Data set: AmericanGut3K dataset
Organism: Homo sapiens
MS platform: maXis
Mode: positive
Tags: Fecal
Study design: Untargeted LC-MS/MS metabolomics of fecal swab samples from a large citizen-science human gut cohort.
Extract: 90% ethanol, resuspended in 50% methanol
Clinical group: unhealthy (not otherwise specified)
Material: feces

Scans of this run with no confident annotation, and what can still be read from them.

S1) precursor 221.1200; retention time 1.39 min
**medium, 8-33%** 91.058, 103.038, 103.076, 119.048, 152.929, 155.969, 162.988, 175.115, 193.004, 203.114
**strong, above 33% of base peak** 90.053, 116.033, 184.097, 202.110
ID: The ion is C9H18NO5+. What was isolated is the M+1 isotope of that ion.

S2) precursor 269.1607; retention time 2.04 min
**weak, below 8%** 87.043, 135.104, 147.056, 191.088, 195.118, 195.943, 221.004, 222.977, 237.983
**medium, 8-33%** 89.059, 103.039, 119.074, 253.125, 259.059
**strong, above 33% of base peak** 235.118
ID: Ranked ion formulas (unconfirmed): C12H21N4O3+ (score 0.36, explains 53%); C11H25O7+ (score 0.15, explains 42%). Low-mass fragments fit 89.059 C4H9O2+.

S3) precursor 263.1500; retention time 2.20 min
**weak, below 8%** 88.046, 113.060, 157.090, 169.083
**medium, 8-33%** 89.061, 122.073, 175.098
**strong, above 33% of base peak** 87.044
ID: Tentative composition C12H23O6+. This scan alone may not settle the call.
Assigned peaks: 122.073 C8H10O+•; 113.060 C6H9O2+ (C6H14O4 lost); 87.044 C4H7O2+ (C8H16O4 lost)

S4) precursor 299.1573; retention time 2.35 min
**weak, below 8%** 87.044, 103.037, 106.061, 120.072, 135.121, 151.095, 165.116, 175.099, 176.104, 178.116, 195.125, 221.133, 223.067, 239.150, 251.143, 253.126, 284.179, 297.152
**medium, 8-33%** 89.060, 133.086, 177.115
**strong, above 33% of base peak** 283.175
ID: Low-mass fragments fit 89.060 C4H9O2+, 87.044 C4H7O2+.

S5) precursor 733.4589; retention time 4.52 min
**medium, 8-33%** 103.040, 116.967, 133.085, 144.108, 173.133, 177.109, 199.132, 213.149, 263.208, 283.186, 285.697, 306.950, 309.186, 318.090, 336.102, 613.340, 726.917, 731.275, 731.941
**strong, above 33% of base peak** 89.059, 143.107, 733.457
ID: Low-mass fragments fit 173.133 C13H17+, 143.107 C8H15O2+, 89.059 C4H9O2+.

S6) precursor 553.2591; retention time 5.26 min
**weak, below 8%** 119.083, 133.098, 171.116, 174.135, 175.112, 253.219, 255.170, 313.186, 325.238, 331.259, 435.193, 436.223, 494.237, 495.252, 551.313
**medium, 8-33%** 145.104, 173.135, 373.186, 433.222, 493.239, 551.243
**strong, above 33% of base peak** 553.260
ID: Tentative composition C26H42NaO11+. This scan alone may not settle the call.
Assigned peaks: 553.260 C26H42NaO11+ precursor; 493.239 C24H38NaO9+ (C2H4O2 lost); 433.222 C24H33O7+ (C2H9NaO4 lost); 373.186 C18H29O8+ (C8H13NaO3 lost); 331.259 C20H36NaO2+; 325.238 C19H33O4+; 313.186 C13H29O8+; 255.170 C16H24NaO+; 175.112 C12H15O+; 171.116 C13H15+

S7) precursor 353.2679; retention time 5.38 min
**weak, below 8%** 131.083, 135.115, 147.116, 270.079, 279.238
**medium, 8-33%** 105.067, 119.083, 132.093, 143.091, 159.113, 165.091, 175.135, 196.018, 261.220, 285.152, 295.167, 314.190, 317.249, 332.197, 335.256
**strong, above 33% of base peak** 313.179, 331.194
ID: Tentative composition C21H37O4+. Much of the strong signal is not assigned to this ion.

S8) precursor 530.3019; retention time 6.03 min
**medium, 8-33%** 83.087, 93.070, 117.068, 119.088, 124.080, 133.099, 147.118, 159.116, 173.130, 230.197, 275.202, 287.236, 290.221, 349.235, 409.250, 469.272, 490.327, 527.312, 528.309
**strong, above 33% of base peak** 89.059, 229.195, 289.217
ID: Low-mass fragments fit 159.116 C12H15+, 93.070 C7H9+, 89.059 C4H9O2+.
